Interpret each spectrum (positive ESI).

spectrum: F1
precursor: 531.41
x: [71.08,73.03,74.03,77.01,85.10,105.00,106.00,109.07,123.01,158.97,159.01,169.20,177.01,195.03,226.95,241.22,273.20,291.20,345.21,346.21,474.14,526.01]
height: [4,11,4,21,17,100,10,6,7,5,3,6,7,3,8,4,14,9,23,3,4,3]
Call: Tentative composition C30H59O5S+. This scan alone may not settle the call. (p = 0.87). tR 5.8 min.
Chance of each structure for C30H58O5S [M+H]+: Didodecyl 3,3'-sulphinylbispropionate, CCCCCCCCCCCCOC(=O)CC[S+]([O-])CCC(=O)OCCCCCCCCCCCC, p=0.17 | CCCCCCCCCCCCOC(=O)CCSCCC(=O)OCCCCCCC(O)CCCCC, p=0.06 | something else, p=0.77

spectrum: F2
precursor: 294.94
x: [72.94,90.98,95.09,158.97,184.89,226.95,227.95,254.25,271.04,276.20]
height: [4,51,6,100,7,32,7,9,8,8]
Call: Reads as salt cluster ion (C4O4F6Na3+). (p = 0.97). tR 7.7 min.

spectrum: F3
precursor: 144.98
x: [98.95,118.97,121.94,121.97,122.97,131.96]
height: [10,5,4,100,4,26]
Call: Tentative composition C5H2N2NaS+. This scan alone may not settle the call. tR 7.3 min.

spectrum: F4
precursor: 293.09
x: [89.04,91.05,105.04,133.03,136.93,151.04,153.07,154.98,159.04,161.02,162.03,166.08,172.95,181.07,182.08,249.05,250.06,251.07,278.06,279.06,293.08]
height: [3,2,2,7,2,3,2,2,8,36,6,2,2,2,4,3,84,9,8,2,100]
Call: C18H13O4+; most likely C18H12O4 as [M+H]+. No structure assigned. (p = 0.71). tR 3.6 min.

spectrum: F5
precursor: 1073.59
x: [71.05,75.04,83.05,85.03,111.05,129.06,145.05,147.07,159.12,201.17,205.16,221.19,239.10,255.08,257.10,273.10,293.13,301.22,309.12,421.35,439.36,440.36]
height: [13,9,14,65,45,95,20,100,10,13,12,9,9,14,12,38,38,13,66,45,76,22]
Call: [M+H]+ of C54H88O21; a weak lead is CC1OC(OC2C(CO)OC(OC3C(O)C(C)OC(OC4CCC5(C)C(CCC6(C)C5C=CC57OCC8(CCC(C)(C)CC85)CCC67C)C4(C)CO)C3OC3OC(CO)C(O)C(O)C3O)C(O)C2O)C(O)C(O)C1O or something close to it. (p = 0.51). tR 3.5 min.
Chance of each structure for C54H88O21 [M+H]+: CC1OC(OC2C(CO)OC(OC3C(O)C(C)OC(OC4CCC5(C)C(CCC6(C)C5C=CC57OCC8(CCC(C)(C)CC85)CCC67C)C4(C)CO)C3OC3OC(CO)C(O)C(O)C3O)C(O)C2O)C(O)C(O)C1O, p=0.13 | something else, p=0.87

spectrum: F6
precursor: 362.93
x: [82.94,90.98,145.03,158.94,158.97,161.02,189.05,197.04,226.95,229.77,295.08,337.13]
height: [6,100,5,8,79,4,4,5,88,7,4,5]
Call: Likely inorganic or metal-containing ion. (p = 0.80). tR 7.7 min.

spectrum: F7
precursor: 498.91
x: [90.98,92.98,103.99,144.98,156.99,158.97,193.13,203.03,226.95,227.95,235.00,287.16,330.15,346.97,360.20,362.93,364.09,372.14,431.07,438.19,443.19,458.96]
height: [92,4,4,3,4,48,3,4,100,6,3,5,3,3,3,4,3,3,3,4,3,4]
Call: Reads as salt cluster ion (C7H3O10F6Na6+). (p = 0.96). tR 7.6 min.

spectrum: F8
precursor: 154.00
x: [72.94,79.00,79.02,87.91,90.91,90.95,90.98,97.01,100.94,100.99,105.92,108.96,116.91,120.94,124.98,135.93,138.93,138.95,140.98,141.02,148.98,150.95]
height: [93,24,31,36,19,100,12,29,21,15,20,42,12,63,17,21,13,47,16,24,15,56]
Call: Likely inorganic or metal-containing ion. (p = 0.80). tR 8.0 min.

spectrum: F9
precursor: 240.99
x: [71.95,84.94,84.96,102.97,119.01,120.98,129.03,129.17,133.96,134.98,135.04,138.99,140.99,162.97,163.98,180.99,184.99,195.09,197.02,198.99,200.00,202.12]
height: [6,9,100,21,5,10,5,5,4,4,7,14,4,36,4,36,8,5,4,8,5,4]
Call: Likely inorganic or metal-containing ion. (p = 0.80). tR 3.5 min.

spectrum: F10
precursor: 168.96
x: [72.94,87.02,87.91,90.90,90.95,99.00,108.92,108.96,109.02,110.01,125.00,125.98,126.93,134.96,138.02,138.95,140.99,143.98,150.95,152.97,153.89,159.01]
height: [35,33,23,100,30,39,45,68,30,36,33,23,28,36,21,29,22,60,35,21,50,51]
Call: Likely inorganic or metal-containing ion. This scan alone may not settle the call. (p = 0.74). tR 7.9 min.

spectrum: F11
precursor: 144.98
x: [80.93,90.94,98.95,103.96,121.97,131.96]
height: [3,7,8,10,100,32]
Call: Reads as chromium adduct ion (CrC2H7NO3+). (p = 0.86). tR 6.8 min.

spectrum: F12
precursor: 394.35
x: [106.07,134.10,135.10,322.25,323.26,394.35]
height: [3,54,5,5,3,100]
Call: [M+H]+ of C28H43N, probably DODPA, CC(C)(C)CC(C)(C)c1ccc(Nc2ccc(C(C)(C)CC(C)(C)C)cc2)cc1. (p = 0.79). tR 5.7 min.
Chance of each structure for C28H43N [M+H]+: DODPA, CC(C)(C)CC(C)(C)c1ccc(Nc2ccc(C(C)(C)CC(C)(C)C)cc2)cc1, p=0.79 | something else, p=0.21

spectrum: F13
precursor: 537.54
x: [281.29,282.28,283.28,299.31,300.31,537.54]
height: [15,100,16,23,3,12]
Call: [M+H]+ of C34H68N2O2; a weak lead is N-[2-(hexadecanoylamino)ethyl]hexadecanamide, CCCCCCCCCCCCCCCC(=O)NCCNC(=O)CCCCCCCCCCCCCCC or something close to it. (p = 0.68). tR 7.2 min.
Chance of each structure for C34H68N2O2 [M+H]+: N-[2-(hexadecanoylamino)ethyl]hexadecanamide, CCCCCCCCCCCCCCCC(=O)NCCNC(=O)CCCCCCCCCCCCCCC, p=0.68 | something else, p=0.32

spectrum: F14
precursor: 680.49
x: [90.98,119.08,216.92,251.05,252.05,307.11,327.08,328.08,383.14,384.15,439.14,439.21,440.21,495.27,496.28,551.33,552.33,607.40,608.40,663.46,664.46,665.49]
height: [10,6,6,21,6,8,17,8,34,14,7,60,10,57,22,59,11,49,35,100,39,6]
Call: Tentative composition C42H67NO4P+. This ion alone may not settle the call. (p = 0.61). tR 6.9 min.

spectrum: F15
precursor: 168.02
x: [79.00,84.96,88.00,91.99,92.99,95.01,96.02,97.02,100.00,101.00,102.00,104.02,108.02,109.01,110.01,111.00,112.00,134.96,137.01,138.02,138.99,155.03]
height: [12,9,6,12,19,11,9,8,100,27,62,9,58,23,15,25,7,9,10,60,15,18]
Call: Reads as calcium adduct ion (CaC5H8N2O2+). (p = 0.63). tR 3.1 min.

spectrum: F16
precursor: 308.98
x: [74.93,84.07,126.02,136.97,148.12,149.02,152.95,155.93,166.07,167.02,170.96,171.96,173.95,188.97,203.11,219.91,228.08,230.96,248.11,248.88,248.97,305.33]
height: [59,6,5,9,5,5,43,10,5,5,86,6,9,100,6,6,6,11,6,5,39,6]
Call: Likely inorganic or metal-containing ion. This scan alone may not settle the call. (p = 0.74). tR 3.5 min.

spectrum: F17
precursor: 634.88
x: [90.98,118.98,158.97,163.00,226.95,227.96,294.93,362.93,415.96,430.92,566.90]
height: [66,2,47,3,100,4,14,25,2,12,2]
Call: Likely inorganic or metal-containing ion. (p = 0.80). tR 7.7 min.

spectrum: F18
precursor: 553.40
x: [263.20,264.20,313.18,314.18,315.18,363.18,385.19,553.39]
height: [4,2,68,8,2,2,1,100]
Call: Tentative composition C30H58NaO5S+. (p = 0.71). tR 5.8 min.
Chance of each structure for C30H58O5S [M+Na]+: Didodecyl 3,3'-sulphinylbispropionate, CCCCCCCCCCCCOC(=O)CC[S+]([O-])CCC(=O)OCCCCCCCCCCCC, p=0.37 | something else, p=0.63

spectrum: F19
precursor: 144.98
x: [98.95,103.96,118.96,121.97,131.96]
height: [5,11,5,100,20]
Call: Reads as chromium adduct ion (CrC2H7NO3+). (p = 0.86). tR 5.9 min.

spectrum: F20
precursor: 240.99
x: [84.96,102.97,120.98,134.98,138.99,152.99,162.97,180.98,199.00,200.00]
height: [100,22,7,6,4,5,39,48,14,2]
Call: Likely inorganic or metal-containing ion. (p = 0.80). tR 7.9 min.

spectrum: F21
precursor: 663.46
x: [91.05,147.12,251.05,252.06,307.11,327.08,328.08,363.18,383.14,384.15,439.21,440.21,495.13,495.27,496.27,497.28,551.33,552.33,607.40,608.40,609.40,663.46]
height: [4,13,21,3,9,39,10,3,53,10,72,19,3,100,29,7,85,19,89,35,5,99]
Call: [M+H]+ of C42H63O4P, probably Tris(2,4-di-tert-butylphenyl)phosphate, CC(C)(C)c1ccc(OP(=O)(Oc2ccc(C(C)(C)C)cc2C(C)(C)C)Oc2ccc(C(C)(C)C)cc2C(C)(C)C)c(C(C)(C)C)c1. Likely class: Organic phosphoric acids and derivatives. (p = 0.82). tR 6.9 min.
Chance of each structure for C42H63O4P [M+H]+: Tris(2,4-di-tert-butylphenyl)phosphate, CC(C)(C)c1ccc(OP(=O)(Oc2ccc(C(C)(C)C)cc2C(C)(C)C)Oc2ccc(C(C)(C)C)cc2C(C)(C)C)c(C(C)(C)C)c1, p=0.82 | something else, p=0.18

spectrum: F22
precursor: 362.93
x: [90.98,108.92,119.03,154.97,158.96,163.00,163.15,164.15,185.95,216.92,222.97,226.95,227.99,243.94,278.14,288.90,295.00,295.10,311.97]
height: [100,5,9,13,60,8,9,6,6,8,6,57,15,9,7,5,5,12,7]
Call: Likely inorganic or metal-containing ion. (p = 0.80). tR 6.9 min.

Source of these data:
Instrument: Maxis II HD Bruker q-TOF
Run type: standard
Project: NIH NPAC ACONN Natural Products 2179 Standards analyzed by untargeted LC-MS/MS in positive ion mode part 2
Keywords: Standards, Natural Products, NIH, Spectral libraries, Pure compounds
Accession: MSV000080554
